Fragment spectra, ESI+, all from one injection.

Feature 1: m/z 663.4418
s (>20%): 663.443 [C36H64NaO9+ precursor]
m (5-20%): 59.049 [C3H7O+]; 407.201; 101.060 [C5H9O2+]; 309.278 [C20H37O2+]; 95.085 [C7H11+]; 475.339 [C27H48NaO5+ loss of C9H16O4]; 117.091 [C6H13O2+]
w (<5%): 87.044 [C4H7O2+]; 89.060; 505.349 [C28H50NaO6+ loss of C8H14O3]; 71.086 [C5H11+]; 57.034 [C3H5O+]; 57.070 [C4H9+]; 211.094 [C9H16NaO4+]; 181.084 [C8H14NaO3+]; 83.085 [C6H11+]; 491.333 [C27H48NaO6+ loss of C9H16O3]; 311.294 [C20H39O2+]; 489.353 [C28H50NaO5+ loss of C8H14O4]; 227.127 [C12H19O4+]; 115.075 [C6H11O2+]
Result: Tentative composition C36H64NaO9+. Retention 9.3 min.

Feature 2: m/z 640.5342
s (>20%): 89.060; 133.086; 71.086 [C5H11+]; 57.070 [C4H9+]; 85.101 [C6H13+]; 177.112
m (5-20%): 623.509 [C34H71O9+ loss of NH3]; 130.086; 117.091 [C6H13O2+]; 73.065 [C4H9O+]; 97.101 [C7H13+]; 371.227 [C16H35O9+]; 87.044 [C4H7O2+]; 83.085 [C6H11+]; 283.263 [C18H35O2+]; 341.341 [C22H45O2+]
w (<5%): 59.049 [C3H7O+]; 111.117 [C8H15+]; 69.070; 221.138; 99.117; 385.367
Result: Tentatively CCCCCCCCCCCCCCCCCCOCCOCCOCCOCCOCCOCCOCCOCCO or a related isomer (C34H70O9, [M+NH4]+). Likely class: Organooxygen compounds. Retention 9.4 min.
Possible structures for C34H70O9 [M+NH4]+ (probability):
  CCCCCCCCCCCCCCCCCCOCCOCCOCCOCCOCCOCCOCCOCCO (0.60)
  not listed (0.40)

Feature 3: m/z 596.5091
s (>20%): 89.060; 133.086; 71.086 [C5H11+]; 57.070 [C4H9+]; 85.101 [C6H13+]
m (5-20%): 177.112; 579.483 [C32H67O8+ loss of NH3]; 59.049 [C3H7O+]; 327.201 [C14H31O8+]; 130.086; 97.101 [C7H13+]; 117.091 [C6H13O2+]; 73.065 [C4H9O+]; 83.085 [C6H11+]
w (<5%): 87.044 [C4H7O2+]; 341.341; 69.070 [C5H9+]; 111.117; 99.117; 221.138; 385.367; 580.488
Result: Tentatively CCCCCCCCCCCCCCCCCCOCCOCCOCCOCCOCCOCCOCCO or a related isomer (C32H66O8, [M+NH4]+). Likely class: Organooxygen compounds. Retention 9.4 min.
Possible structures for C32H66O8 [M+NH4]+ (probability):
  CCCCCCCCCCCCCCCCCCOCCOCCOCCOCCOCCOCCOCCO (0.51)
  not listed (0.49)

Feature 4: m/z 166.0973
s (>20%): 124.087 [C6H10N3+ loss of C2H2O]; 166.097 [C8H12N3O+ precursor]; 125.082
m (5-20%): 83.060 [C4H7N2+ loss of C4H5NO]; 148.087 [C8H10N3+ loss of H2O]; 125.090; 142.967; 125.071 [C6H9N2O+ loss of C2H3N]; 59.061 [C2H7N2+ loss of C6H5NO]; 84.044 [C4H6NO+ loss of C4H6N2]
w (<5%): 107.060 [C6H7N2+ loss of C2H5NO]; 149.071; 125.972; 149.082; 126.066; 122.071
Result: Likely formula C8H11N3O ([M+H]+, ion C8H12N3O+). Retention 9.4 min.
Possible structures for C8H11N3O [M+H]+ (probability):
  N-(2,5-dimethylpyrimidin-4-yl)acetamide, CC(=O)Nc1nc(C)ncc1C (in silico) (0.09)
  CC(=O)Nc1cnc(C)nc1C (in silico) (0.04)
  CC(=O)Nc1nc(C)cnc1C (in silico) (0.04)
  not listed (0.83)

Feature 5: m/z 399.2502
s (>20%): 199.073 [C6H16O5P+]; 57.070 [C4H9+ (piece *CCCC)]; 299.161 [C12H28O6P+ (piece *OP(=O)(OCCOCCCC)OCCOCCCC)]; 101.096 [C6H13O+ (piece *CCOCCCC)]; 83.085 [C6H11+]; 372.206; 55.055 [C4H7+]
m (5-20%): 311.294; 143.010 [C2H8O5P+]; 149.023; 98.984 [H4O4P+]; 399.254 [C18H40O7P+ precursor]; 142.123; 59.049 [C3H7O+]; 296.293; 71.086 [C5H11+]; 117.960; 95.085 [C7H11+]; 109.101 [C8H13+]; 115.964; 111.080 [C7H11O+]; 67.054 [C5H7+]
Result: [M+H]+ of C18H39O7P, probably Tri(butoxyethyl)phosphate, CCCCOCCOP(=O)(OCCOCCCC)OCCOCCCC. Retention 9.4 min.
Possible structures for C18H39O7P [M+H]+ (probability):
  Tri(butoxyethyl)phosphate, CCCCOCCOP(=O)(OCCOCCCC)OCCOCCCC (0.77)
  not listed (0.23)

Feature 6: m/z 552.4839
s (>20%): 89.060; 133.086; 57.070 [C4H9+]; 71.086 [C5H11+]; 59.049 [C3H7O+]; 85.101 [C6H13+]; 535.456 [C30H63O7+ loss of NH3]
m (5-20%): 177.112; 283.175 [C12H27O7+]; 130.086; 97.101 [C7H13+]; 73.065 [C4H9O+]
w (<5%): 117.091 [C6H13O2+]; 83.085 [C6H11+]; 341.341; 111.117; 99.117; 107.070; 536.460; 87.044; 69.070; 195.123
Result: Tentatively CCCCCCCCCCCCCCCCCCOCCOCCOCCOCCOCCOCCO or a related isomer (C30H62O7, [M+NH4]+). Likely class: Organooxygen compounds. Retention 9.4 min.
Possible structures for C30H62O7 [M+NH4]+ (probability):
  CCCCCCCCCCCCCCCCCCOCCOCCOCCOCCOCCOCCO (0.66)
  not listed (0.34)

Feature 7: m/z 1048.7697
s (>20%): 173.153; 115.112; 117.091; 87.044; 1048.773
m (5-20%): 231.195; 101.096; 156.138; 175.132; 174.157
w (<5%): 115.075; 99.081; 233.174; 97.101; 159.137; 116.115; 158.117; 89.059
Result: By mass alone: 173.153 C10H21O2+, 156.138 C9H18NO+, 117.091 C6H13O2+, 115.112 C7H15O+, 101.096 C6H13O+, 87.044 C4H7O2+. No formula scored well. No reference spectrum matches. Retention 9.4 min.

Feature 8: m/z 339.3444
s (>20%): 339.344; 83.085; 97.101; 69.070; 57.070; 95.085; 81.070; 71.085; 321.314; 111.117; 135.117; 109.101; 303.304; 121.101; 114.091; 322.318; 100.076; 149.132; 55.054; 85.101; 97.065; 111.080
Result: A weak lead: FA 22:1 amide, C22H43NO, [M+H]+. What was isolated is the M+1 isotope of that ion. Retention 9.5 min.

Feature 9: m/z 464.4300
s (>20%): 89.060; 71.086 [C5H11+]; 57.070 [C4H9+]; 447.404 [C26H55O5+ loss of NH3]; 85.101 [C6H13+]; 59.049 [C3H7O+]; 133.086; 195.123 [C8H19O5+]
m (5-20%): 177.112; 117.091 [C6H13O2+]; 448.407; 107.070 [C4H11O3+]; 151.096 [C6H15O4+]; 130.086; 99.117 [C7H15+]; 97.101 [C7H13+]; 313.309; 111.117 [C8H15+]
w (<5%): 83.086 [C6H11+]; 255.268 [C17H35O+]; 69.070 [C5H9+]; 197.226
Result: Tentatively 2-[2-[2-(2-octadecoxyethoxy)ethoxy]ethoxy]ethanol, CCCCCCCCCCCCCCCCCCOCCOCCOCCOCCO or a related isomer (C26H54O5, [M+NH4]+). Likely class: Organooxygen compounds. Retention 9.5 min.
Possible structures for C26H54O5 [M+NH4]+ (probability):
  2-[2-[2-(2-octadecoxyethoxy)ethoxy]ethoxy]ethanol, CCCCCCCCCCCCCCCCCCOCCOCCOCCOCCO (0.42)
  not listed (0.58)

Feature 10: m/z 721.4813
s (>20%): 721.485 [C39H70NaO10+ precursor]
m (5-20%): 211.094 [C9H16NaO4+]; 533.381; 59.049 [C3H7O+]; 437.214 [C21H34NaO8+]; 73.065 [C4H9O+]; 227.127 [C12H19O4+]; 125.096 [C8H13O+]
w (<5%): 189.112 [C9H17O4+]; 97.101 [C7H13+]; 117.091 [C6H13O2+]; 534.384; 87.044 [C4H7O2+]; 101.060 [C5H9O2+]; 71.086 [C5H11+]; 57.034 [C3H5O+]; 131.107 [C7H15O2+]; 57.070 [C4H9+]; 89.060; 115.075 [C6H11O2+]; 85.101 [C6H13+]; 83.086 [C6H11+]
Result: Tentative composition C39H70NaO10+. Retention 9.5 min.

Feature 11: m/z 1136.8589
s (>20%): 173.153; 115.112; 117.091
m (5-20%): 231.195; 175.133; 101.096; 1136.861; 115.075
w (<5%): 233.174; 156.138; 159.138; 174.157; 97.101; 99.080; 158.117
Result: By mass alone: 173.153 C10H21O2+, 117.091 C6H13O2+, 115.112 C7H15O+, 115.075 C6H11O2+, 101.096 C6H13O+. No formula scored well. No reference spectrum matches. Retention 9.5 min.

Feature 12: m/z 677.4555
s (>20%): 677.460 [C37H66NaO9+ precursor]
m (5-20%): 59.049 [C3H7O+]; 489.355 [C28H50NaO5+ loss of C9H16O4]; 505.349 [C28H50NaO6+ loss of C9H16O3]; 421.219 [C21H34NaO7+]
w (<5%): 195.099 [C9H16NaO3+]; 117.091 [C6H13O2+]; 211.094 [C9H16NaO4+]; 109.101 [C8H13+]; 101.060 [C5H9O2+]; 57.070 [C4H9+]; 57.034 [C3H5O+]; 89.060; 227.128 [C12H19O4+]; 71.086 [C5H11+]; 67.054 [C5H7+]; 87.044 [C4H7O2+]; 85.101 [C6H13+]; 95.085 [C7H11+]; 81.070 [C6H9+]; 97.101 [C7H13+]; 125.096 [C8H13O+]
Result: Tentative composition C37H66NaO9+. Retention 9.5 min.

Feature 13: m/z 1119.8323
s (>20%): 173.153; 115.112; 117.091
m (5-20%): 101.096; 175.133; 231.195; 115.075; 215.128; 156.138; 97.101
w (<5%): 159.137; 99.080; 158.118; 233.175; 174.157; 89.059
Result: By mass alone: 173.153 C10H21O2+, 156.138 C9H18NO+, 117.091 C6H13O2+, 115.112 C7H15O+, 115.075 C6H11O2+, 101.096 C6H13O+, 97.101 C7H13+. No formula scored well. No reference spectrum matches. Retention 9.5 min.

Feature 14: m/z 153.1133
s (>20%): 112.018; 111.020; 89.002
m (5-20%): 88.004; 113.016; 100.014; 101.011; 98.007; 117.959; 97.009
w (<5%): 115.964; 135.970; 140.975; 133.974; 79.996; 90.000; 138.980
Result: Composition C7H13N4+; not identified further. A better scan would help confirm this. Much of the strong signal is not assigned to this ion. Retention 9.5 min.

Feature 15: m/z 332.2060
s (>20%): 149.059 [C9H9O2+ loss of C7H21NO4]; 91.054 [C7H7+]; 240.268; 58.065 [C3H8N+]
m (5-20%): 119.085 [C9H11+]; 150.063; 113.059 [C6H9O2+]
w (<5%): 95.085 [C7H11+]; 291.204; 267.887; 81.070 [C6H9+]; 107.086; 291.121; 290.904; 105.034; 89.059; 109.101; 286.883; 228.878; 93.070; 239.892; 143.071
Result: Tentative composition C16H30NO6+. The call may need more than this one scan. Retention 9.5 min.

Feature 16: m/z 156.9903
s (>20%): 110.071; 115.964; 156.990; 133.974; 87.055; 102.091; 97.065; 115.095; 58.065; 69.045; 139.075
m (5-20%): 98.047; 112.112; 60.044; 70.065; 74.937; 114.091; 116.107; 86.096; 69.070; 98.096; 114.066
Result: No formula scored well. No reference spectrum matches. Retention 9.6 min.

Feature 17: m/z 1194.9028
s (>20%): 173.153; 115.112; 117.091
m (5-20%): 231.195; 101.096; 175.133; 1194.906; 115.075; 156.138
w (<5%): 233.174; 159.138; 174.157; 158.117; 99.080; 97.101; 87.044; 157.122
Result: By mass alone: 173.153 C10H21O2+, 156.138 C9H18NO+, 117.091 C6H13O2+, 115.112 C7H15O+, 115.075 C6H11O2+, 101.096 C6H13O+. No formula scored well. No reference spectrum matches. Retention 9.6 min.

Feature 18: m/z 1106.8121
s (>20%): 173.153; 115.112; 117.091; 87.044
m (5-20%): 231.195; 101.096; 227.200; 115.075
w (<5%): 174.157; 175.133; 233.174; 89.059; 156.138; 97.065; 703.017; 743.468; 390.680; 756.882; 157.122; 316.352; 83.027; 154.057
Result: By mass alone: 173.153 C10H21O2+, 117.091 C6H13O2+, 115.112 C7H15O+, 115.075 C6H11O2+, 101.096 C6H13O+, 87.044 C4H7O2+. No formula scored well. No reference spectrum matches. Retention 9.7 min.

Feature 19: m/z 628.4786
s (>20%): 59.049 [C3H7O+]
m (5-20%): 117.091 [C6H13O2+]; 89.060; 173.153 [C10H21O2+]; 115.112 [C7H15O+]; 57.070 [C4H9+]; 57.034 [C3H5O+]; 133.086; 175.133 [C9H19O3+]; 115.075 [C6H11O2+]; 119.052
w (<5%): 87.044 [C4H7O2+]; 93.037; 233.175; 163.078; 71.085; 147.047; 116.052; 101.096; 60.053; 100.076; 177.112
Result: Tentative composition C35H66NO8+. A better scan would help confirm this. Retention 9.7 min.

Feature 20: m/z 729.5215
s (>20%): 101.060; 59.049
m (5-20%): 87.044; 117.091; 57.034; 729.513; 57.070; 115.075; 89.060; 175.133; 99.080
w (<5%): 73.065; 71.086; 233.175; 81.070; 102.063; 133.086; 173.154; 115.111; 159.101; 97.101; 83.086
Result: By mass alone: 117.091 C6H13O2+, 115.075 C6H11O2+, 101.060 C5H9O2+, 99.080 C6H11O+, 89.060 C4H9O2+, 87.044 C4H7O2+, 59.049 C3H7O+, 57.070 C4H9+, 57.034 C3H5O+. Tentative formulas, best first: C44H74O6P+ (97% of fragment height). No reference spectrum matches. Retention 9.7 min.

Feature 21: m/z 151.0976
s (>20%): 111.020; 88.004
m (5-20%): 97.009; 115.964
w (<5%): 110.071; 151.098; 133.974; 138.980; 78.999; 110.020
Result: Composition C7H11N4+; not identified further. A better scan would help confirm this. Much of the strong signal is not assigned to this ion. Retention 9.8 min.

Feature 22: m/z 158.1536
s (>20%): 158.154 [C9H20NO+ precursor]; 87.055; 102.091 [C5H12NO+ loss of C4H8]
m (5-20%): 112.112 [C7H14N+ loss of C2H6O]; 57.070 [C4H9+ loss of C5H11NO]
w (<5%): 86.096 [C5H12N+ loss of C4H8O]; 59.061; 118.028; 72.081 [C4H10N+ loss of C5H10O]; 100.075 [C5H10NO+ loss of C4H10]; 97.065; 70.065 [C4H8N+ loss of C5H12O]; 100.039; 71.060; 99.055; 95.085 [C7H11+ loss of C2H9NO]; 112.076; 72.044 [C3H6NO+ loss of C6H14]; 117.959; 58.065 [C3H8N+ loss of C6H12O]; 116.045; 60.045 [C2H6NO+ loss of C7H14]
Result: Likely formula C9H19NO ([M+H]+, ion C9H20NO+). Retention 9.8 min.

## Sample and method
Mass spectrometer: Q Exactive
Study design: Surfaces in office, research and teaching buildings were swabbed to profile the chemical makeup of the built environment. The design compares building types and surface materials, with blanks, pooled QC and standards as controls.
Method: C18 positive ESI Q Exactive Plus
Run type: pooled QC
Title: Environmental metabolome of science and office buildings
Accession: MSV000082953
